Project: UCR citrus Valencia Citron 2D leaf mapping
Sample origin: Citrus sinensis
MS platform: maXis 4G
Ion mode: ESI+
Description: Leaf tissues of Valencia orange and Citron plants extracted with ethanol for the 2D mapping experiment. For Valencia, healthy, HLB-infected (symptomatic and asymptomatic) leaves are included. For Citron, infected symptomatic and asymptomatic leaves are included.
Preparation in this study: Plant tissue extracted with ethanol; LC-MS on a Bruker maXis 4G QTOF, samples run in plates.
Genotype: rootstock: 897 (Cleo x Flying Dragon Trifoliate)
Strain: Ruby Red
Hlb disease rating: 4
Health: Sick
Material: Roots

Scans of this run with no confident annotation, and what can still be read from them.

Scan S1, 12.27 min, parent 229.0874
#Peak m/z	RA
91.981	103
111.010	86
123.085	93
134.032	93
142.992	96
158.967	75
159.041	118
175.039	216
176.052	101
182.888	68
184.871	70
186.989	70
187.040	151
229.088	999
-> The ion is C14H13O3+. A better scan would help confirm this.

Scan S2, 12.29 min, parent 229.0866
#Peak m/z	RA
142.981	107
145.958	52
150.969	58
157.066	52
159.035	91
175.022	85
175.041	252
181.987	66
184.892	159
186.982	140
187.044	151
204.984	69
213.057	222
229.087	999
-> The ion is C14H13O3+. A better scan would help confirm this.

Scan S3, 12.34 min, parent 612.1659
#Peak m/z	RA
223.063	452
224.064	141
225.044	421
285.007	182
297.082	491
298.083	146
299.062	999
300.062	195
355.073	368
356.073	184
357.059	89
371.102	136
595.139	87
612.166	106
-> Likely siloxane background ion.

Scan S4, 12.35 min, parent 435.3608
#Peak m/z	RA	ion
85.104	42
90.966	39
98.985	999	H4O4P+
113.132	166	C8H17+
116.992	34
211.115	170
259.169	39
260.914	55
288.830	44
327.804	42
386.728	42
394.318	32
409.095	57
414.739	41
-> [M+H]+ of C24H51O4P; a weak lead is Tris(2-ethylhexyl)phosphate, CCCCC(CC)COP(=O)(OCC(CC)CCCC)OCC(CC)CCCC or something close to it. Class: Organic phosphoric acids and derivatives.
Ranked candidates for C24H51O4P [M+H]+: 0.43 Tris(2-ethylhexyl)phosphate, CCCCC(CC)COP(=O)(OCC(CC)CCCC)OCC(CC)CCCC; 0.05 trioctyl phosphate, CCCCCCCCOP(=O)(OCCCCCCCC)OCCCCCCCC; 0.03 didodecyl hydrogen phosphate, CCCCCCCCCCCCOP(=O)(O)OCCCCCCCCCCCC; 0.49 something else

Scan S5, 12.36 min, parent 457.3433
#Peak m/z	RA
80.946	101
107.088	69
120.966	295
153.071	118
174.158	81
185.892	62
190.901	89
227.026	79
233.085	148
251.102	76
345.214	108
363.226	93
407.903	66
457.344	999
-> Best ion formula, uncertain: C24H51NaO4P+.

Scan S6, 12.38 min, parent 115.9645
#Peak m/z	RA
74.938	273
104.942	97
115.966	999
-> Likely inorganic or metal-containing ion. A better scan would help confirm this.

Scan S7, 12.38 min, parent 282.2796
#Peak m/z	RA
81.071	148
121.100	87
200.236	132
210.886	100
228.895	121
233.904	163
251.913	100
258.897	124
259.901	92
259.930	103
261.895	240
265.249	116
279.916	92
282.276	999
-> Best ion formula, uncertain: C18H36NO+. A better scan would help confirm this.

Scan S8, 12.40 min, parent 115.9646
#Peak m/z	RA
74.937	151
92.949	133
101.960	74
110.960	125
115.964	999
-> Likely inorganic or metal-containing ion.

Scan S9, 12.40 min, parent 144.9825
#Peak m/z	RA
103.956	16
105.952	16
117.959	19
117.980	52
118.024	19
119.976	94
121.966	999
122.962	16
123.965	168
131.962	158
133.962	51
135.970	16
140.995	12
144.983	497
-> Likely inorganic or metal-containing ion.

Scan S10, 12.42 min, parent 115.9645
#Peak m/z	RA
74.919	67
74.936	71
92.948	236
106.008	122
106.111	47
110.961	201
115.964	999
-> Likely nickel adduct ion: NiC2H4NO+.

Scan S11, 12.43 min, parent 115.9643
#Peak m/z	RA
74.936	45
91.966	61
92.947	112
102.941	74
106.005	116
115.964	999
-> Likely inorganic or metal-containing ion. A better scan would help confirm this.

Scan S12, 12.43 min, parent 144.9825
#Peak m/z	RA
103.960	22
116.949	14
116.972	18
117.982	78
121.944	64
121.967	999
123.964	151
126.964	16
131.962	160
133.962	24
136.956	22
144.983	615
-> Likely inorganic or metal-containing ion.

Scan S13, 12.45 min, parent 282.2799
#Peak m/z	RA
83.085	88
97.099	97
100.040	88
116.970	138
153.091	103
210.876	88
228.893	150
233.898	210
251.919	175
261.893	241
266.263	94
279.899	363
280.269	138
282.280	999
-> Best ion formula, uncertain: C18H36NO+. A better scan would help confirm this. Some main peaks are unassigned, so the spectrum may be mixed.

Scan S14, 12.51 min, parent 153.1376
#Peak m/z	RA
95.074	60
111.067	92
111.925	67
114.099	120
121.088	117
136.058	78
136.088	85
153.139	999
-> Best ion formula, uncertain: C9H17N2+. A better scan would help confirm this.

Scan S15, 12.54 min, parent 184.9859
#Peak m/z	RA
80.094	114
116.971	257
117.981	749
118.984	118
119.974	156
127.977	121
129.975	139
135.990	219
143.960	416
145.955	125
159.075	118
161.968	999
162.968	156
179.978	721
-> Likely inorganic or metal-containing ion.

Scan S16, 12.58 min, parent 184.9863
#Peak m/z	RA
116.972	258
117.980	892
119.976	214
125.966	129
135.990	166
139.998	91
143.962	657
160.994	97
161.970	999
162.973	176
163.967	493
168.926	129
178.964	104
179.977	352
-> Likely inorganic or metal-containing ion.

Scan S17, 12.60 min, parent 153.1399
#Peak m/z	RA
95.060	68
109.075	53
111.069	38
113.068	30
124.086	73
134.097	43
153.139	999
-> Best ion formula, uncertain: C9H17N2+. A better scan would help confirm this.

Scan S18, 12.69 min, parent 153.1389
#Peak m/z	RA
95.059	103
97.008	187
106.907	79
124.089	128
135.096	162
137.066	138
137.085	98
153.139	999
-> Best ion formula, uncertain: C9H17N2+. A better scan would help confirm this.

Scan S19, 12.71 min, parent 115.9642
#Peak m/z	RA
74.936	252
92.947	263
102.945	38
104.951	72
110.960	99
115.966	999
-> Likely inorganic or metal-containing ion.

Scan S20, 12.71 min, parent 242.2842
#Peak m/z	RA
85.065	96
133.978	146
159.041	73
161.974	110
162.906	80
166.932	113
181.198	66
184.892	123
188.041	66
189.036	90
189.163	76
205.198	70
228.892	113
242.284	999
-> Best ion formula, uncertain: C16H36N+.

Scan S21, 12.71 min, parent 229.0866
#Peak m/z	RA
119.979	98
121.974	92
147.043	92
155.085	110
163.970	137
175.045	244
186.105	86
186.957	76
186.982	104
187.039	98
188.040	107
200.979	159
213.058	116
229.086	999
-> The ion is C14H13O3+. A better scan would help confirm this.

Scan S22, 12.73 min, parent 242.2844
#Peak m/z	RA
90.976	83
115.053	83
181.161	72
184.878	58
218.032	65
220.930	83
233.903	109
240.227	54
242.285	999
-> Best ion formula, uncertain: C16H36N+.

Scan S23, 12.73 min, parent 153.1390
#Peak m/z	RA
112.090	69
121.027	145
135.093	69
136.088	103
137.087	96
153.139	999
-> Best ion formula, uncertain: C9H17N2+.

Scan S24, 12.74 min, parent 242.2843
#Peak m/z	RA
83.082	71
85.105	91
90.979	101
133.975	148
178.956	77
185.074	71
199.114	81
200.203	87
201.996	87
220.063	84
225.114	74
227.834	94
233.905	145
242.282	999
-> Best ion formula, uncertain: C16H36N+.

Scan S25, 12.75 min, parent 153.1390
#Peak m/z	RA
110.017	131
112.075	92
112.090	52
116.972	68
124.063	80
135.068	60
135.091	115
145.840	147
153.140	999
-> Best ion formula, uncertain: C9H17N2+. A better scan would help confirm this.

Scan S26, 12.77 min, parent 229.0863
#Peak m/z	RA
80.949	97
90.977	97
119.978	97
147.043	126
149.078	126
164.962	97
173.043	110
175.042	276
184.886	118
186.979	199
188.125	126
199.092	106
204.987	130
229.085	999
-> Best ion formula, uncertain: C14H13O3+.

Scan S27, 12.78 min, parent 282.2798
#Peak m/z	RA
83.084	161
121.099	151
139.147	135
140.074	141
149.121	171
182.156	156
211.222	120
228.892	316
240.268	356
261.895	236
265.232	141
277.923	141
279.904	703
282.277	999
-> Best ion formula, uncertain: C18H36NO+. Some main peaks are unassigned, so the spectrum may be mixed.

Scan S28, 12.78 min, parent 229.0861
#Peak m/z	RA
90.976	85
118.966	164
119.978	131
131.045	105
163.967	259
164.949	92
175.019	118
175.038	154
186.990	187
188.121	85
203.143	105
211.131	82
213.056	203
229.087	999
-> Best ion formula, uncertain: C14H13O3+.

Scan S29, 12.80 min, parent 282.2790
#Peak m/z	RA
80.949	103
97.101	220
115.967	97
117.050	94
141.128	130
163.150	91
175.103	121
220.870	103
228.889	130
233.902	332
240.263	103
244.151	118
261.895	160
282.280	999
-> Best ion formula, uncertain: C18H36NO+.
